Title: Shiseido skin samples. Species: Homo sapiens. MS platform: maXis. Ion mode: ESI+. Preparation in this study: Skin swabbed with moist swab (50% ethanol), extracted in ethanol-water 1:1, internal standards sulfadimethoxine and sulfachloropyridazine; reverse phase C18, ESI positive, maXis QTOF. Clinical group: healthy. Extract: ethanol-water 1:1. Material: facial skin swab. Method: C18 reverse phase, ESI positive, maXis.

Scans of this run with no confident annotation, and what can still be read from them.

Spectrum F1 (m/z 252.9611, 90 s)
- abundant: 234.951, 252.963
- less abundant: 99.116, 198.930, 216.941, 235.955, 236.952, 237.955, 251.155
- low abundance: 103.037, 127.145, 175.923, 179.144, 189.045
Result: Reads as inorganic or metal-containing ion. Confidence 0.80.

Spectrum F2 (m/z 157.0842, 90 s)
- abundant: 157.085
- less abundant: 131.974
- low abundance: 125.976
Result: Ion formula probably C6H14NaO3+. This ion alone may not settle the call.

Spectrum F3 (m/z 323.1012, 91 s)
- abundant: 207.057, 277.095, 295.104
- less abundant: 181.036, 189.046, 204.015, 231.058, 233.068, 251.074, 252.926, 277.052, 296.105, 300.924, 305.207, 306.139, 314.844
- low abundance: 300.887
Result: Ion formula probably C18H15N2O4+. This scan alone may not settle the call. Confidence 0.73.
Peak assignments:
  207.057 C13H7N2O+
  277.052 C17H9O4+ (CH6N2 lost)
  277.095 C17H13N2O2+ (CH2O2 lost)

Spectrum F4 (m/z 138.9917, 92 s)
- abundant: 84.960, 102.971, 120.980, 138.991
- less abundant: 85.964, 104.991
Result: Likely calcium adduct ion: CaCH7O5+. Confidence 0.79.

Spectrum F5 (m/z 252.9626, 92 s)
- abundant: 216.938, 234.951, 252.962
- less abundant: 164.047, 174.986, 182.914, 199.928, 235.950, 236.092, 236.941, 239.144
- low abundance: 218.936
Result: Reads as inorganic or metal-containing ion. Confidence 0.80.

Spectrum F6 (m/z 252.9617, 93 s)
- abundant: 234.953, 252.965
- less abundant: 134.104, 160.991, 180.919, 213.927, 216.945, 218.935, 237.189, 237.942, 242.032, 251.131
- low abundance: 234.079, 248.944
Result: Reads as inorganic or metal-containing ion. This scan alone may not settle the call. Confidence 0.78.

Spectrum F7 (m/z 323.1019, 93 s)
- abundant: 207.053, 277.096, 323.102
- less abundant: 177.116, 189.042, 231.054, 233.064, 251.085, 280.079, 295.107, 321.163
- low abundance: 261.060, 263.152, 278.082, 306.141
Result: Ion formula probably C18H15N2O4+. This scan alone may not settle the call. Confidence 0.74.
Peak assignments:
  277.096 C17H13N2O2+ (CH2O2 lost)
  295.107 C17H15N2O3+ (CO lost)
  323.102 precursor
Ranked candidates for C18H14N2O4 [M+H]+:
  CC(C(=O)O)N1C(=O)c2ccccc2N2C(=O)c3ccccc3C21 (in silico): 0.12
  something else: 0.88

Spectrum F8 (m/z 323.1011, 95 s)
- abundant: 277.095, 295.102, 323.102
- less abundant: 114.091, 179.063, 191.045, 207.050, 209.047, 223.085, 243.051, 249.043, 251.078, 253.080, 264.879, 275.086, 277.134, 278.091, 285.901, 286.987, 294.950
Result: Ion formula probably C18H15N2O4+. This scan alone may not settle the call. Confidence 0.73.
Peak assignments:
  179.063 C12H7N2+
  191.045 C9H7N2O3+
  223.085 C14H11N2O+
  277.095 C17H13N2O2+ (CH2O2 lost)
  323.102 precursor
Ranked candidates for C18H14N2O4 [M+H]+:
  CC(C(=O)O)N1C(=O)c2ccccc2N2C(=O)c3ccccc3C21 (in silico): 0.12
  something else: 0.88

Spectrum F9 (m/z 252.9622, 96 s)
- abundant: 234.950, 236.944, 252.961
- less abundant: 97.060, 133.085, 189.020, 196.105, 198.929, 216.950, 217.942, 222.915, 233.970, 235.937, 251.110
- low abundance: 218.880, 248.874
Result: Reads as inorganic or metal-containing ion. This scan alone may not settle the call. Confidence 0.70.

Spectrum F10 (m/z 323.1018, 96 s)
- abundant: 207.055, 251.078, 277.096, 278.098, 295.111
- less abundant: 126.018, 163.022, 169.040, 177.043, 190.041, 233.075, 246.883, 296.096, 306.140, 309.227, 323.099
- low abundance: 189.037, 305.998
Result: C18H15N2O4+; most likely C18H14N2O4 as [M+H]+. No structure assigned. This scan alone may not settle the call. Confidence 0.70.
Peak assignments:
  126.018 C5H4NO3+
  207.055 C13H7N2O+
  277.096 C17H13N2O2+ (CH2O2 lost)
  295.111 C17H15N2O3+ (CO lost)
Ranked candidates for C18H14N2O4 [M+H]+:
  CC(C(=O)O)N1C(=O)c2ccccc2N2C(=O)c3ccccc3C21 (in silico): 0.12
  something else: 0.88

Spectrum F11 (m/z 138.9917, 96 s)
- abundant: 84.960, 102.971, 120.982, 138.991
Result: Likely calcium adduct ion: CaCH7O5+. Confidence 0.79.

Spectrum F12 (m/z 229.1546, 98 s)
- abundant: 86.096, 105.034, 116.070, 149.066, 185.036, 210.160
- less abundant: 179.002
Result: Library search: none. Formula: undetermined. Small ions: 116.070 C5H10NO2+, 86.096 C5H12N+. Possible markers: 86.096 (leucine or isoleucine immonium).

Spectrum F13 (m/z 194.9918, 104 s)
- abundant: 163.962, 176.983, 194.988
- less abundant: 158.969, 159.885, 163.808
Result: Ion formula C6H4NaO6+; adduct and structure open. This scan alone may not settle the call.

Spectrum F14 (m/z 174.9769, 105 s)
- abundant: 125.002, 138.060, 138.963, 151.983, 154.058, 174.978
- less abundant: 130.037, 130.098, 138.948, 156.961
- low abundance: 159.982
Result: Reads as inorganic or metal-containing ion. This scan alone may not settle the call. Confidence 0.71.

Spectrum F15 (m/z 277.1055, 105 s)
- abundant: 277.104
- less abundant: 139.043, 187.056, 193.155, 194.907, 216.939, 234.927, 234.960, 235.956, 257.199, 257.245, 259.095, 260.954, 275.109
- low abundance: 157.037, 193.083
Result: Ion formula C10H22KO6+; adduct and structure open. This ion alone may not settle the call.
